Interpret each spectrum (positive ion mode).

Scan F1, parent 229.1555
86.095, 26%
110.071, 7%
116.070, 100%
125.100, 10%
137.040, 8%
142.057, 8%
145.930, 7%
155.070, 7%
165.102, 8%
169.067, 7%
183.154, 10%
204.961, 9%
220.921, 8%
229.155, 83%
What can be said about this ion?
C11H21N2O3+; most likely C11H20N2O3 as [M+H]+. No structure assigned. A better scan would help confirm this. Observed at 96 s.
Chance of each structure for C11H20N2O3 [M+H]+: H-Ile-Pro-OH, CCC(C)C(N)C(=O)N1CCCC1C(=O)O 0.09; Leucylproline, CC(C)CC(N)C(=O)N1CCCC1C(=O)O 0.07; other 0.84
Fragment ions: 229.155 = C11H21N2O3+ precursor; 165.102 = C9H13N2O+; 155.070 = C8H11O3+; 116.070 = C5H10NO2+; 86.095 = C5H12N+

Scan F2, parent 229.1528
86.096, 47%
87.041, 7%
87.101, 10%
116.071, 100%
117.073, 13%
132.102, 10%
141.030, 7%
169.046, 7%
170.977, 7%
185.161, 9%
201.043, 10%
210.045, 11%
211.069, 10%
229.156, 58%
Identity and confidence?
By mass alone: 132.102 C6H14NO2+, 86.096 C5H12N+. Formula: undetermined. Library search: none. Observed at 93 s.

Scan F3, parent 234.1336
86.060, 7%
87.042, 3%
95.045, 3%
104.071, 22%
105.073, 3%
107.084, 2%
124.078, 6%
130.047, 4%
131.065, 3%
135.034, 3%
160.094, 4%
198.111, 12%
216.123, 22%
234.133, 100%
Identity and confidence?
Tentatively Hopantenic acid, CC(C)(CO)C(O)C(=O)NCCCC(=O)O (C10H19NO5, [M+H]+). A better scan would help confirm this. Observed at 104 s.
Chance of each structure for C10H19NO5 [M+H]+: Hopantenic acid, CC(C)(CO)C(O)C(=O)NCCCC(=O)O 0.54; other 0.46
Fragment ions: 234.133 = C10H20NO5+ precursor; 216.123 = C10H18NO4+; 104.071 = C4H10NO2+; 86.060 = C4H8NO+

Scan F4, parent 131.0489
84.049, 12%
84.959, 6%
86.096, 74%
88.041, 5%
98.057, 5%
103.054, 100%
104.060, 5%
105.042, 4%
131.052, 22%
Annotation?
Losses from the precursor: CO to 103.054. By mass alone: 103.054 C8H7+. Formula: undetermined. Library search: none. Observed at 37 s.

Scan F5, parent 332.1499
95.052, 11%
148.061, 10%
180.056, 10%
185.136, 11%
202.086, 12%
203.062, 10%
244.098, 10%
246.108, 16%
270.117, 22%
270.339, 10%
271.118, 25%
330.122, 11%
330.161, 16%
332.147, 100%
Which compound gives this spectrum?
Ion formula probably C18H22NO5+. A better scan would help confirm this. Observed at 56 s.

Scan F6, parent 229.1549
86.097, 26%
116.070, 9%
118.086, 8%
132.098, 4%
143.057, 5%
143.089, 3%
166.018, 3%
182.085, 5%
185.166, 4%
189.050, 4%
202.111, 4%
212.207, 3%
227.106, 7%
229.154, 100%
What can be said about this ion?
C11H21N2O3+; most likely C11H20N2O3 as [M+H]+. No structure assigned. Observed at 78 s.

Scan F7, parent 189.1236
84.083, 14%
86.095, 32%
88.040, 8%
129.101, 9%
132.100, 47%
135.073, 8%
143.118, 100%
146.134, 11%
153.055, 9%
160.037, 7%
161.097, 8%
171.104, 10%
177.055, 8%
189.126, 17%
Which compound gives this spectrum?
Composition C8H17N2O3+; not identified further. A better scan would help confirm this. Observed at 46 s.

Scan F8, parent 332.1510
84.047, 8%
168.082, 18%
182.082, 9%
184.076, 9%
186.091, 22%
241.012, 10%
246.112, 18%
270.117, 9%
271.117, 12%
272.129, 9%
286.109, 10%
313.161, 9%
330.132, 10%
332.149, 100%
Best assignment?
Losses from the precursor: C2H6O to 286.109, C2H4O2 to 272.129. Formula: undetermined. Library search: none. Observed at 61 s.

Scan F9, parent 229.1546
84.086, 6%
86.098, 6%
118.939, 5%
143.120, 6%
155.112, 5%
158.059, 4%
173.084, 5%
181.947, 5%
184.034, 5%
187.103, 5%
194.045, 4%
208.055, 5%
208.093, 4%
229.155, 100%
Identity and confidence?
Composition C11H21N2O3+; not identified further. A better scan would help confirm this. Observed at 58 s.

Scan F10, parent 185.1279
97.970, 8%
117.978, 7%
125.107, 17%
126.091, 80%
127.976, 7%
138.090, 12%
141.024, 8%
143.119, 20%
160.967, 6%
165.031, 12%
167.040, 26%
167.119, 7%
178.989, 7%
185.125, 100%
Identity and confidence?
Losses from the precursor: C2H4O2 to 125.107. By mass alone: 125.107 C7H13N2+. Formula: undetermined. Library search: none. Observed at 67 s.

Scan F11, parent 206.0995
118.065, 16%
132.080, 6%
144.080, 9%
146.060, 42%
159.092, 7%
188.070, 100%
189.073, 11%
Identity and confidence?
By mass alone: 144.080 C10H10N+, 118.065 C8H8N+. Formula: undetermined. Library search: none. Observed at 79 s.

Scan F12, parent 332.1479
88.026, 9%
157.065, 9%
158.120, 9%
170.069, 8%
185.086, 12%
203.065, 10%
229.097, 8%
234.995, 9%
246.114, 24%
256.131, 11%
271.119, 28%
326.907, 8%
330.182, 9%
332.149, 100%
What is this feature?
Ion formula probably C18H22NO5+. A better scan would help confirm this. Observed at 58 s.

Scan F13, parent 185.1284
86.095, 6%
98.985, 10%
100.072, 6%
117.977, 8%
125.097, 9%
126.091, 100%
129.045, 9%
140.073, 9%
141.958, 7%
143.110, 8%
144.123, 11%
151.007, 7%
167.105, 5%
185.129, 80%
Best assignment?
C9H17N2O2+; most likely C9H16N2O2 as [M+H]+. No structure assigned. Observed at 67 s.
Chance of each structure for C9H16N2O2 [M+H]+: N-[3-(2-oxopyrrolidin-1-yl)propyl]acetamide, CC(=O)NCCCN1CCCC1=O 0.42; other 0.58
Fragment ions: 185.129 = C9H17N2O2+ precursor; 126.091 = C7H12NO+

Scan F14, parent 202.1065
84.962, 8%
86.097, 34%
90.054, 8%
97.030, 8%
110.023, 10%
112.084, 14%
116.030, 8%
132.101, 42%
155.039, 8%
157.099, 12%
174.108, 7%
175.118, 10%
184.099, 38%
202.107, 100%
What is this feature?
Composition C9H16NO4+; not identified further. Observed at 50 s.

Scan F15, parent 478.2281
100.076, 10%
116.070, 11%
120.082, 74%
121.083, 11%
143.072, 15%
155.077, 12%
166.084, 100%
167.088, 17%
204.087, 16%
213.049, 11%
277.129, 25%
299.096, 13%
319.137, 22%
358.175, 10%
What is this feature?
By mass alone: 100.076 C5H10NO+. Formula: undetermined. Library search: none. Observed at 41 s.

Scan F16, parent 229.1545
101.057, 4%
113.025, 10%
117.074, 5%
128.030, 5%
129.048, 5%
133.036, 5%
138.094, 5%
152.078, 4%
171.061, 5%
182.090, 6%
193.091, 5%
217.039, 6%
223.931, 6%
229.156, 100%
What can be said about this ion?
Composition C11H21N2O3+; not identified further. A better scan would help confirm this. Observed at 57 s.

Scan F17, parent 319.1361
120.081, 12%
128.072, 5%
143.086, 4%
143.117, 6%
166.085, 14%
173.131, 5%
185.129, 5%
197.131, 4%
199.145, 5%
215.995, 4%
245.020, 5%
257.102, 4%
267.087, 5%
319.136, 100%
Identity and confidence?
By mass alone: 143.086 C11H11+, 120.081 C8H10N+. Formula: undetermined. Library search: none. Observed at 43 s.

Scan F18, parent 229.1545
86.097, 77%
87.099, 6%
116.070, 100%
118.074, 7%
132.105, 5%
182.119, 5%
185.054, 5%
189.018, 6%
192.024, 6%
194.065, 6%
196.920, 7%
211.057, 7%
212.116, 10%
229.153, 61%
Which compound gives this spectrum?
C11H21N2O3+; most likely C11H20N2O3 as [M+H]+. No structure assigned. A better scan would help confirm this. Observed at 99 s.
Chance of each structure for C11H20N2O3 [M+H]+: H-Ile-Pro-OH, CCC(C)C(N)C(=O)N1CCCC1C(=O)O 0.17; Leucylproline, CC(C)CC(N)C(=O)N1CCCC1C(=O)O 0.13; other 0.70
Fragment ions: 229.153 = C11H21N2O3+ precursor; 116.070 = C5H10NO2+; 86.097 = C5H12N+

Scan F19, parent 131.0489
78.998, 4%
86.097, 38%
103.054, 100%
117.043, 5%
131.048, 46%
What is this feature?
Losses from the precursor: CO to 103.054. By mass alone: 103.054 C8H7+. Formula: undetermined. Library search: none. Observed at 39 s.

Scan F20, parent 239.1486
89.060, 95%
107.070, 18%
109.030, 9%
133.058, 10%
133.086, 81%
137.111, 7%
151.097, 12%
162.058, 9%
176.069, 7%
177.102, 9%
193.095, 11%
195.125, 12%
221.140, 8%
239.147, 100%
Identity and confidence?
Likely pentaethylene glycol, OCCOCCOCCOCCOCCO (C10H22O6, [M+H]+). A better scan would help confirm this. Observed at 102 s.
Chance of each structure for C10H22O6 [M+H]+: pentaethylene glycol, OCCOCCOCCOCCOCCO 0.86; other 0.14
Fragment ions: 239.147 = C10H23O6+ precursor; 133.086 = C6H13O3+; 107.070 = C4H11O3+; 89.060 = C4H9O2+

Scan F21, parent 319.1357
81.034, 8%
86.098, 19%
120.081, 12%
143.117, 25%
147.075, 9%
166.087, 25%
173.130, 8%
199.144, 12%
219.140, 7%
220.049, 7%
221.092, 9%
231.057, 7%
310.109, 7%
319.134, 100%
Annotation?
By mass alone: 120.081 C8H10N+, 81.034 C5H5O+. Formula: undetermined. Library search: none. Observed at 41 s.

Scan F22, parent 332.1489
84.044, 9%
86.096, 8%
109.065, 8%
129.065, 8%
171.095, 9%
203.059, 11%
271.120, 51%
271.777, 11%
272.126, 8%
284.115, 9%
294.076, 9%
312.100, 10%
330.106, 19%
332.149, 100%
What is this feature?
Ion formula probably C18H22NO5+. Observed at 57 s.

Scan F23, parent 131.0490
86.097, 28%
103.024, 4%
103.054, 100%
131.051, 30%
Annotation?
Losses from the precursor: CO to 103.054. By mass alone: 103.054 C8H7+. Formula: undetermined. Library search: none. Observed at 38 s.

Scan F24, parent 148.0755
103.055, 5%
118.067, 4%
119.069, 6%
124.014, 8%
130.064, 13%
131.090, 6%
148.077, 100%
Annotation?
Composition C9H10NO+; not identified further. Observed at 86 s.

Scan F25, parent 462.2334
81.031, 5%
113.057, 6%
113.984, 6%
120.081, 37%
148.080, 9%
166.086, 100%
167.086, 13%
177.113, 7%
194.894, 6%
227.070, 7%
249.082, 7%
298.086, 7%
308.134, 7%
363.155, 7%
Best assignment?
By mass alone: 167.086 C13H11+, 166.086 C9H12NO2+, 120.081 C8H10N+. Formula: undetermined. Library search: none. Observed at 39 s.

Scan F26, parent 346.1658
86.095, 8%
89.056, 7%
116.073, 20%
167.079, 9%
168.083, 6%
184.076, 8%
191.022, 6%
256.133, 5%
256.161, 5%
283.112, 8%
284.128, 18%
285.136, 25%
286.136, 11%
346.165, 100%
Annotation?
Ion formula probably C19H24NO5+. A better scan would help confirm this. Observed at 104 s.

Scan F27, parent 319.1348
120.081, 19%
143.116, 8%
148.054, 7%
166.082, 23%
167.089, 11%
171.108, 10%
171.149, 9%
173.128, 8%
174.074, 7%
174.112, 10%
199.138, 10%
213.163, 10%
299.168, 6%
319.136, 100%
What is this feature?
Formula: undetermined. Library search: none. Observed at 44 s.

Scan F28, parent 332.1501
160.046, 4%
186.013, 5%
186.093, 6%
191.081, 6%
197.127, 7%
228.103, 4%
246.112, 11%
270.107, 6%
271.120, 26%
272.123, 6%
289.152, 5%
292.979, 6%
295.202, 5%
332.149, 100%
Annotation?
Ion formula probably C18H22NO5+. A better scan would help confirm this. Observed at 60 s.

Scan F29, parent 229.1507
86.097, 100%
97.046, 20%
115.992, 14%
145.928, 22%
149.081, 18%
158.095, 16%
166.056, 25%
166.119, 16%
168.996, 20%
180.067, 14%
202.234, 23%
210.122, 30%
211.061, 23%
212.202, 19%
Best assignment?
By mass alone: 86.097 C5H12N+. Formula: undetermined. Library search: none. Observed at 77 s.

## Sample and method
Organism: Homo sapiens
Acquired on: maXis impact HD
Sample: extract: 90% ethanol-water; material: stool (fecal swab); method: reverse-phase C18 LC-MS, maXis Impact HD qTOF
Data set: American Gut Phase 1 - Metabolomics
Keywords: human, stool, fecal, metabolome
